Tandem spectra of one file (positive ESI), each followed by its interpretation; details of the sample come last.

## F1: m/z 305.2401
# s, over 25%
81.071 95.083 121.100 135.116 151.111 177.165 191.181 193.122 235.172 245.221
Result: Unknown. RT 7.1 min.

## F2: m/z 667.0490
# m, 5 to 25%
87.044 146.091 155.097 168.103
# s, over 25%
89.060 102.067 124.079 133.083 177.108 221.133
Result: Small ions: 146.091 C5H12N3O2+, 89.060 C4H9O2+, 87.044 C4H7O2+. RT 4.4 min.

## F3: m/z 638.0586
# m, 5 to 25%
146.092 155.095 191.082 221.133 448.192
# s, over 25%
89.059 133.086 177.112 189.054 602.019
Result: Small ions: 133.086 C6H13O3+, 89.059 C4H9O2+. RT 3.9 min.

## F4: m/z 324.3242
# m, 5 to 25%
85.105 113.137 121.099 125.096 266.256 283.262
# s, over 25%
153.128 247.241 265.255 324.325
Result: Small ions: 153.128 C10H17O+, 125.096 C8H13O+. RT 7.6 min.

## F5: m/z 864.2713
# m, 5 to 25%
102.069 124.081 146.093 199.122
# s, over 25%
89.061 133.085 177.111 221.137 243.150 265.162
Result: No confident match or formula. RT 4.3 min.

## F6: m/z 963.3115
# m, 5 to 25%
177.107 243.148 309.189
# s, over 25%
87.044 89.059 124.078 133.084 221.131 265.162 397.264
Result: Small ions: 89.059 C4H9O2+, 87.044 C4H7O2+. RT 4.3 min.

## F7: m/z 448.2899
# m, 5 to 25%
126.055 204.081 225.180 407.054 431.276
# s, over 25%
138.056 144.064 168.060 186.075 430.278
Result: Tentative composition C22H42NO8+. RT 5.0 min.

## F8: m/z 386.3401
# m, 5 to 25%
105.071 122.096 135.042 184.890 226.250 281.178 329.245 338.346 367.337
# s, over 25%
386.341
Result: Tentative composition C26H44NO+. RT 8.0 min.

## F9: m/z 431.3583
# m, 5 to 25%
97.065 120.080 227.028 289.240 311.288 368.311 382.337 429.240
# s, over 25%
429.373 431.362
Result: Small ions: 120.080 C8H10N+, 97.065 C6H9O+. RT 7.0 min.

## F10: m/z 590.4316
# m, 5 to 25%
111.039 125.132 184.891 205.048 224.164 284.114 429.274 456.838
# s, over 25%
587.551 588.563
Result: Small ions: 125.132 C9H17+. RT 9.2 min.

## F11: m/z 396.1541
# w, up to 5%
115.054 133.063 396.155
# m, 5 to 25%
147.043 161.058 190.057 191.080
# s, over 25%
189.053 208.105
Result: C21H22N3O5+; most likely C21H21N3O5 as [M+H]+. No structure assigned. Estimated probability 0.73. RT 3.7 min.
Assigned peaks: m/z 396.155 C21H22N3O5+ (precursor) | m/z 191.080 C10H11N2O2+ | m/z 189.053 C11H9O3+ | m/z 161.058 C10H9O2+ | m/z 147.043 C9H7O2+ | m/z 115.054 C9H7+

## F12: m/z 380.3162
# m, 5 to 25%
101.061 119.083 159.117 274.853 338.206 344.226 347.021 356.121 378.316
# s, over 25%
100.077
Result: Composition C23H42NO3+; not identified further. This scan alone may not settle the call. RT 6.5 min.

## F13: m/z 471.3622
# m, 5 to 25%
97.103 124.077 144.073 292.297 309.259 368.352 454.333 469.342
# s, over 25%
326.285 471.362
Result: Precursor loses NH3 to 454.333. RT 8.3 min.

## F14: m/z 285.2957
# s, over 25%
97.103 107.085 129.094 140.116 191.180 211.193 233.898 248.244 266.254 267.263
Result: Unassigned. RT 7.6 min.

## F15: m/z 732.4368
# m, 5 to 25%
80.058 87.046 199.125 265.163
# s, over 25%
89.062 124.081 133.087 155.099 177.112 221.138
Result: Not annotated. RT 4.2 min.

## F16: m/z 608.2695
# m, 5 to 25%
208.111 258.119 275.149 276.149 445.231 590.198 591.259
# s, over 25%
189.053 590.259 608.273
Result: Precursor loses H2O to 590.259. RT 3.7 min.

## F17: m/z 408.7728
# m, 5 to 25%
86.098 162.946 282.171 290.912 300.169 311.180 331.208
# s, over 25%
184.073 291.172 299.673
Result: Not annotated. RT 7.0 min.

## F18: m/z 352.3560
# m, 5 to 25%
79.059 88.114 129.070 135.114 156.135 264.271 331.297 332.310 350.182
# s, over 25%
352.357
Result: Small ions: 129.070 C10H9+. RT 8.1 min.

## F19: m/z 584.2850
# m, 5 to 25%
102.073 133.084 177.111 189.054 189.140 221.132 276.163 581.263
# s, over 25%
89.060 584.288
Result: Small ions: 89.060 C4H9O2+. RT 3.8 min.

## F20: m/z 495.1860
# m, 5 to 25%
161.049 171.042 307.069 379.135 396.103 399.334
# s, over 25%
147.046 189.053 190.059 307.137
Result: No confident match or formula. RT 3.8 min.

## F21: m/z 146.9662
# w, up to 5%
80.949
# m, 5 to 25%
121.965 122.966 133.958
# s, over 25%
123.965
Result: Reads as inorganic or metal-containing ion. Estimated probability 0.80. RT 10.3 min.

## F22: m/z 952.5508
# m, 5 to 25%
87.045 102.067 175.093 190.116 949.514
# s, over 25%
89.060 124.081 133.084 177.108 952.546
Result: Tentative composition C52H83KNO12+. This ion alone may not settle the call. Estimated probability 0.85. RT 4.3 min.

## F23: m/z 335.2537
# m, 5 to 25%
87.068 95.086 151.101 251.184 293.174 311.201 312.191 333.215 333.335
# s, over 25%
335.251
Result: Tentative composition C19H36NaO3+. This ion alone may not settle the call. Some main peaks are unassigned, so the spectrum may be mixed. RT 7.0 min.

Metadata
Species: Homo sapiens
MS platform: impact
Study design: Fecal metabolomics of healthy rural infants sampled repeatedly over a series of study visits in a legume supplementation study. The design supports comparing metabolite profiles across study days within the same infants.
Run details: extract: ethanol-water (9:1); method: C18 reverse phase, ESI positive, Maxis Impact HD; clinical group: healthy; time: day 2; material: feces
Project: Malawi Legume Study
Tags: Stool, metabolomics
Repository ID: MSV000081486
